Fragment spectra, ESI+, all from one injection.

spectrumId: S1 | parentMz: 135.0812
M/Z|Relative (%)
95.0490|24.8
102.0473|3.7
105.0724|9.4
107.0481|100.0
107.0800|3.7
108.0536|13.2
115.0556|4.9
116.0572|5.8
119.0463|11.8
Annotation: Best ion formula, uncertain: C9H11O+. This scan alone may not settle the call. Eluted at 7.0 min.

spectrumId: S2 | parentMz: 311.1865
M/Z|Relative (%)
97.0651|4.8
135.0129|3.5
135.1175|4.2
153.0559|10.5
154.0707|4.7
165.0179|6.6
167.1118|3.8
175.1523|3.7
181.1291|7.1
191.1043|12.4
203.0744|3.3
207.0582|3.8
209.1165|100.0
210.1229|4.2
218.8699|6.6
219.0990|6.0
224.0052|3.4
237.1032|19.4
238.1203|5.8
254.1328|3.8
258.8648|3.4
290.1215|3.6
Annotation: C17H27O5+; most likely C17H26O5 as [M+H]+. No structure assigned. This scan alone may not settle the call. Eluted at 5.1 min.
Fragment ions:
- 97.0651 C6H9O+
- 135.1175 C10H15+
- 165.0179 C8H5O4+
- 209.1165 C12H17O3+

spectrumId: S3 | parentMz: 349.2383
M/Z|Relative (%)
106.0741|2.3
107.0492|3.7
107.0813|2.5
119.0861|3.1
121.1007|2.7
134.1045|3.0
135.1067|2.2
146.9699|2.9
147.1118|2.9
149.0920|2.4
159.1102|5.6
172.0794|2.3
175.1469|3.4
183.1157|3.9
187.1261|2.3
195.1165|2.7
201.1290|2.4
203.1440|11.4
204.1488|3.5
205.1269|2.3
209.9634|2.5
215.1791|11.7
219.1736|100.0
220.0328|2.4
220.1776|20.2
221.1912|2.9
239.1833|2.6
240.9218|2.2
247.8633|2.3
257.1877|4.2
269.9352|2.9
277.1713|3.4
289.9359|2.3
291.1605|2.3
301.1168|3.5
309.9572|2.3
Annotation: Best ion formula, uncertain: C21H33O4+. Eluted at 5.5 min.
Fragment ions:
- 203.1440 C14H19O+
- 215.1791 C16H23+
- 219.1736 C15H23O+

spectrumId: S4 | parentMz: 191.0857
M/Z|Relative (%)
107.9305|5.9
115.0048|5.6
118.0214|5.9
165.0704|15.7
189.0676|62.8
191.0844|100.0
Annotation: Ion formula C15H11+; adduct and structure open. This scan alone may not settle the call. Eluted at 6.0 min.

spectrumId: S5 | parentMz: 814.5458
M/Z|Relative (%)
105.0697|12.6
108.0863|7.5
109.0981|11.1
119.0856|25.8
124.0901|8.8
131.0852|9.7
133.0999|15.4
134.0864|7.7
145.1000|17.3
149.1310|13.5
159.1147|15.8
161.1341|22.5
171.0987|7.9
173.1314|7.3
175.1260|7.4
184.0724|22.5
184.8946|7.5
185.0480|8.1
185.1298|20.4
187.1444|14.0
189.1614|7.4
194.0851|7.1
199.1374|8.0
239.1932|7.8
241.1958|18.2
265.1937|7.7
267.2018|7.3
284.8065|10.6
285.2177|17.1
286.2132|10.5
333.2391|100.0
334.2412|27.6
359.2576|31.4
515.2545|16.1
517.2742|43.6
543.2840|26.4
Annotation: Best ion formula, uncertain: C47H76NO10+. Eluted at 8.5 min.

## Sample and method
Organism listed for the study: Coral
MS platform: Q Exactive
Data set: Coral Organelles
